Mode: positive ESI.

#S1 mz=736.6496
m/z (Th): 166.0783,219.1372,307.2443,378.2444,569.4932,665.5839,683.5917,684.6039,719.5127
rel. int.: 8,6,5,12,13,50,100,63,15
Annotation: Best ion formula, uncertain: C45H86NO6+. A better scan would help confirm this. tR 4.8 min.

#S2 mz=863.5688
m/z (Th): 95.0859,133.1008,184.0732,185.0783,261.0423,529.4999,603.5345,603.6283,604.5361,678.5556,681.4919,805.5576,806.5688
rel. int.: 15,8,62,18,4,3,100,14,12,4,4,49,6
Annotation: By mass alone: 133.1008 C10H13+, 95.0859 C7H11+. tR 5.9 min.

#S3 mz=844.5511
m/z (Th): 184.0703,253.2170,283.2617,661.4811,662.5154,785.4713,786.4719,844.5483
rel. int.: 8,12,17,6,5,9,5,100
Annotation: Losses from the precursor: C3H9N to 785.4713. Peaks explained: 785.4713 C43H71NaO9P+, 283.2617 C18H35O2+, 253.2170 C16H29O2+. Ion C46H80NNaO9P+, likely [M+Na]+ of C46H80NO9P; structure open. tR 5.6 min.

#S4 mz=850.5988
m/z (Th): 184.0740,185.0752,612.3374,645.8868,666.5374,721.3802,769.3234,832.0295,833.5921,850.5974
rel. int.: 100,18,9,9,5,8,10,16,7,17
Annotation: Probably PC 40:6;O, C48H84NO9P, as [M+H]+. tR 4.8 min.

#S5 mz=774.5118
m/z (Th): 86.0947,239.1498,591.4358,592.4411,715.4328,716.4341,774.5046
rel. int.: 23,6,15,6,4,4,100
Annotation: Losses from the precursor: C3H9N to 715.4328. Best ion formula, uncertain: C42H74NNaO8P+. tR 5.7 min.

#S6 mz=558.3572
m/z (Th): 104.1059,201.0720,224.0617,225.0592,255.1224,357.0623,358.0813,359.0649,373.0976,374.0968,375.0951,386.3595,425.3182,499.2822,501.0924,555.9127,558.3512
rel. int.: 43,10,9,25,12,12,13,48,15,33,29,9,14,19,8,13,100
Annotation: Peaks explained: 499.2822 C24H45NaO7P+, 425.3182 C25H46O3P+, 104.1059 C5H14NO+. Best ion formula, uncertain: C27H54NNaO7P+. tR 4.0 min.

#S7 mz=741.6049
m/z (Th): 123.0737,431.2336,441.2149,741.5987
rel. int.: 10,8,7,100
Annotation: Best ion formula, uncertain: C45H82NaO6+. Another ion of the same compound would help confirm this. tR 4.8 min.

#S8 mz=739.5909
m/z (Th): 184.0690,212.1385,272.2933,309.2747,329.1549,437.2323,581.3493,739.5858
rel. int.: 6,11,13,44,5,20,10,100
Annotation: Best ion formula, uncertain: C45H80NaO6+. Another ion of the same compound would help confirm this. tR 4.4 min.

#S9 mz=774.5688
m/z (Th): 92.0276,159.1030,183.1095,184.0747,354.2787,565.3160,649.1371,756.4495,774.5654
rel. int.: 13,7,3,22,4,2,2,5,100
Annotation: Probably PC 34:2;O, C42H80NO9P, as [M+H]+. tR 5.5 min.

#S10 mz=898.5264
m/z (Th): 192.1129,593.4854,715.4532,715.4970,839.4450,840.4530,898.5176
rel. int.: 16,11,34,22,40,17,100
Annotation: Losses from the precursor: C3H9N to 839.4450. Ion C48H78NNaO11P+, likely [M+Na]+ of C48H78NO11P; structure open. Class: Glycerophospholipids. tR 3.9 min.
Chance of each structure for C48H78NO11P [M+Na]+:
CCC=CCC(O)C=CC=CC=CC(O)CC=CCC=CCCC(=O)OCC(COP(=O)([O-])OCC[N+](C)(C)C)OC(=O)CCCCCCCCc1oc(CCC)c(C)c1C, p=20%
CCC=CCC(O)C=CC=CC=CC(O)CC=CCC=CCCC(=O)OC(COC(=O)CCCCCCCCc1oc(CCC)c(C)c1C)COP(=O)([O-])OCC[N+](C)(C)C, p=10%
CCC=CCC(O)C=CC=CCC=CC=CC(O)C=CCCCC(=O)OC(COC(=O)CCCCCCCCc1oc(CCC)c(C)c1C)COP(=O)([O-])OCC[N+](C)(C)C, p=7%
CCC=CCC(O)C=CC=CCC=CC=CC(O)C=CCCCC(=O)OCC(COP(=O)([O-])OCC[N+](C)(C)C)OC(=O)CCCCCCCCc1oc(CCC)c(C)c1C, p=5%
other, p=58%

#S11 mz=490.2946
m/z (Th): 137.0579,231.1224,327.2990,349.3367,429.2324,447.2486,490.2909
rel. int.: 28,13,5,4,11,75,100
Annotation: Fragment formulas: 447.2486 C20H41NaO7P+, 137.0579 C6H10NaO2+. Probably LPE 17:0, C22H46NO7P, as [M+Na]+. tR 4.0 min.

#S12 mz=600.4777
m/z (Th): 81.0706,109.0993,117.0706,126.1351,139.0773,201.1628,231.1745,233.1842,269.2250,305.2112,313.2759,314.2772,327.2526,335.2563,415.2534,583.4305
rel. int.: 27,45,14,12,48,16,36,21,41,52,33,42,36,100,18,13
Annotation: By mass alone: 117.0706 C9H9+, 81.0706 C6H9+. tR 5.8 min.

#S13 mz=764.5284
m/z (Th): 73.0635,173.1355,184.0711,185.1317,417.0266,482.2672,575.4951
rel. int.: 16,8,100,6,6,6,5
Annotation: Ion formula C43H75NO8P+; adduct and structure open. A better scan would help confirm this. tR 5.7 min.

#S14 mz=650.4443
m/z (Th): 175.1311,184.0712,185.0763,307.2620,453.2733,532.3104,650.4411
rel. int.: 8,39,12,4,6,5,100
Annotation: Best ion formula, uncertain: C33H65NO9P+. A better scan would help confirm this. tR 3.9 min.

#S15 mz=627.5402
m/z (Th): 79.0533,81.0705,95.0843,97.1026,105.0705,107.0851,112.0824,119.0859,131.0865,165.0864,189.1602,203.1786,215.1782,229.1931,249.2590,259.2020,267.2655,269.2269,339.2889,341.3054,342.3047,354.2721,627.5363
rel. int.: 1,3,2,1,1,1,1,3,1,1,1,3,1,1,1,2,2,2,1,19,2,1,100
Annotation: Best ion formula, uncertain: C41H71O4+. A better scan would help confirm this. tR 6.0 min.

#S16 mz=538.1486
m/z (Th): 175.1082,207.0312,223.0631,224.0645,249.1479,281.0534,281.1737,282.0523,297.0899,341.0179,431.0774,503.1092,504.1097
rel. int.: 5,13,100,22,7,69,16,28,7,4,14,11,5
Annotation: Reads as siloxane background ion. tR 5.0 min.

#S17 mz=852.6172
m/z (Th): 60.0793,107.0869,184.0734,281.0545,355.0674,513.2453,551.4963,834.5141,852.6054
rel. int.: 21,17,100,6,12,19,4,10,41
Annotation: Ion C48H87NO9P+, likely [M+H]+ of C48H86NO9P; structure open. tR 5.1 min.

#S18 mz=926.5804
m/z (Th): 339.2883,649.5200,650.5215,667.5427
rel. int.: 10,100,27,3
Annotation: Best ion formula, uncertain: C49H85NO13P+. tR 5.6 min.

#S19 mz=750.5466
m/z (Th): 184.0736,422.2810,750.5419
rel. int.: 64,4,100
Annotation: Ion C43H77NO7P+, likely [M+H]+ of C43H76NO7P; structure open. A better scan would help confirm this. tR 5.9 min.

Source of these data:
Mass spectrometer: 6560 Q-TOF LC/MS
Study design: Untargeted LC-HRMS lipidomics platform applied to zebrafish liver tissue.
Preparation in this study: Lipid extraction of zebrafish liver; LC-MS/MS on an Agilent 6560 ion mobility Q-TOF, MS2 acquisition of pooled QC samples.
Sample: run type: pooled QC
Study: Lipidomics of zebrafish liver tissues
Tags: lipidomics
